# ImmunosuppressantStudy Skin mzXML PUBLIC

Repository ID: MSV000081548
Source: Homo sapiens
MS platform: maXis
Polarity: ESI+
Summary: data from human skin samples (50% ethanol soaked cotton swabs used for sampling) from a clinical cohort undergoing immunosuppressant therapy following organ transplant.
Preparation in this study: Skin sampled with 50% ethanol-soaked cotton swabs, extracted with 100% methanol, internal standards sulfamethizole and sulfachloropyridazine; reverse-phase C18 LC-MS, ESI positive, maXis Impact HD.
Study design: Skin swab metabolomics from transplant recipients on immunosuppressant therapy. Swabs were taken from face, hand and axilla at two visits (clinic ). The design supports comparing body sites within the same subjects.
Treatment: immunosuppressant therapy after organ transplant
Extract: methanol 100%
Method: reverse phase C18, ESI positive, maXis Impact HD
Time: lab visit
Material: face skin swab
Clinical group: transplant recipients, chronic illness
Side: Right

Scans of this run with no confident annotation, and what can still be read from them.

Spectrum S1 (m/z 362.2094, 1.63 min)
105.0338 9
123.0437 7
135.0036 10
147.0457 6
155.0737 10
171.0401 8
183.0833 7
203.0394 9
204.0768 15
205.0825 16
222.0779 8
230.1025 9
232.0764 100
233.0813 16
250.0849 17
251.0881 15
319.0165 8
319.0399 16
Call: Tentatively Octocrylene, CCCCC(CC)COC(=O)C(C#N)=C(c1ccccc1)c1ccccc1 or a related isomer (C24H27NO2, [M+H]+). Class: Benzene and substituted derivatives.
Assigned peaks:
- 105.0338 C7H5O+
- 123.0437 C7H7O2+
- 232.0764 C16H10NO+
- 250.0849 C16H12NO2+
Structure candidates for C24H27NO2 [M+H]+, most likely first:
- Octocrylene, CCCCC(CC)COC(=O)C(C#N)=C(c1ccccc1)c1ccccc1 (0.42)
- not listed (0.58)

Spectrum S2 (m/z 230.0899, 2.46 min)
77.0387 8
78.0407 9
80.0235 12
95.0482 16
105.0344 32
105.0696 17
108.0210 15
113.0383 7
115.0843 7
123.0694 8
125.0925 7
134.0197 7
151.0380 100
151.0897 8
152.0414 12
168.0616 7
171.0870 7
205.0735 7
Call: Small ions: 105.0696 C8H9+, 80.0235 C3H2N3+, 77.0387 C6H5+.

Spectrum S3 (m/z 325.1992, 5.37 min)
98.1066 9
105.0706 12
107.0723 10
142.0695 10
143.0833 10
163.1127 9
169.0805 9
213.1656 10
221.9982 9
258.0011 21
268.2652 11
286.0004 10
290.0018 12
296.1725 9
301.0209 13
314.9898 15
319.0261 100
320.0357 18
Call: Ion formula probably C18H29O5+. A better scan would help confirm this. Some main peaks are unassigned, so the spectrum may be mixed.

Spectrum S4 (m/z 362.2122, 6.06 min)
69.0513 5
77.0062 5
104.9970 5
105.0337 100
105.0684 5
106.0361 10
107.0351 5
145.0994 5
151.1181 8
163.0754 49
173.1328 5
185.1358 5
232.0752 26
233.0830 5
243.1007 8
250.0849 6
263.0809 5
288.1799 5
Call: Ion C24H28NO2+, likely [M+H]+ of C24H27NO2; structure open.
Assigned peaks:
- 105.0337 C7H5O+
- 163.0754 C10H11O2+
- 173.1328 C13H17+
- 232.0752 C16H10NO+
- 250.0849 C16H12NO2+
Structure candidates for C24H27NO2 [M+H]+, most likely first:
- Octocrylene, CCCCC(CC)COC(=O)C(C#N)=C(c1ccccc1)c1ccccc1 (0.11)
- not listed (0.89)

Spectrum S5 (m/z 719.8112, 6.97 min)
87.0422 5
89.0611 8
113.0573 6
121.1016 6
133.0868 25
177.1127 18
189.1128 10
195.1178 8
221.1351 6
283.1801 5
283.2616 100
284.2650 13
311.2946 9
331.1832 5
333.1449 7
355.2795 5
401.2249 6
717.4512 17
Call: Small ions: 133.0868 C6H13O3+, 121.1016 C9H13+.

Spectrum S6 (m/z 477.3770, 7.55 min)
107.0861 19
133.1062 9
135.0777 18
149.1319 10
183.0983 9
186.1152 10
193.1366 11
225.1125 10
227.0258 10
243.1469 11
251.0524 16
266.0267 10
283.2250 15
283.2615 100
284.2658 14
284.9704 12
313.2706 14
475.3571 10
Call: Small ions: 149.1319 C11H17+, 107.0861 C8H11+.

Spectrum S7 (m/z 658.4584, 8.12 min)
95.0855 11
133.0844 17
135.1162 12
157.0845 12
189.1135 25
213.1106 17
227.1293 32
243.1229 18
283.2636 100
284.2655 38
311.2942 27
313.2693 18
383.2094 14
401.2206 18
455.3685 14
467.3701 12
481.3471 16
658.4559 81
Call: Small ions: 135.1162 C10H15+, 95.0855 C7H11+.

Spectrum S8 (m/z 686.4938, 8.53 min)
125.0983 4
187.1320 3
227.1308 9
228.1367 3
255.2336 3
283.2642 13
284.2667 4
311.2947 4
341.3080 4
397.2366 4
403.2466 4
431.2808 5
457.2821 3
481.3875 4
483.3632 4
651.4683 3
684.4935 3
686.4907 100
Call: No annotation.

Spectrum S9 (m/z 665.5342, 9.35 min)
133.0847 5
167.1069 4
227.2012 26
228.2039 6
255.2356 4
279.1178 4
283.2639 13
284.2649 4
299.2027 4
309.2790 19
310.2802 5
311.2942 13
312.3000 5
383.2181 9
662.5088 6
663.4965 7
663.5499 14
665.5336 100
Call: Not annotated.

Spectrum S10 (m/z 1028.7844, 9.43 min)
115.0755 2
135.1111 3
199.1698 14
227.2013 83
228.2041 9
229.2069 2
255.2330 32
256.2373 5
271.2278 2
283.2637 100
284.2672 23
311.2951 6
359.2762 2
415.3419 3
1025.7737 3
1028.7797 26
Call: Ion formula probably C54H110NO16+.
Assigned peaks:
- 199.1698 C12H23O2+
- 227.2013 C14H27O2+
- 255.2330 C16H31O2+
- 311.2951 C20H39O2+
- 1028.7797 C54H110NO16+ (precursor)
Structure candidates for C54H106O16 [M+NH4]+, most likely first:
- CCCCCCCCCCCCCCCC(=O)OCCOCCOCCOCCOCCOCCOCCOCCOCCOCCOCCOCCOCCOC(=O)CCCCCCCCCCC (in silico) (0.21)
- not listed (0.79)

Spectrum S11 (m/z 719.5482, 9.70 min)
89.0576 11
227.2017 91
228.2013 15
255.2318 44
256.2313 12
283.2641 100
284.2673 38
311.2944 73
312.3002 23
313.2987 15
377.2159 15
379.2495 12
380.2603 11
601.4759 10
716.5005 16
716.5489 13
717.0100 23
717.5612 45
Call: Unassigned.
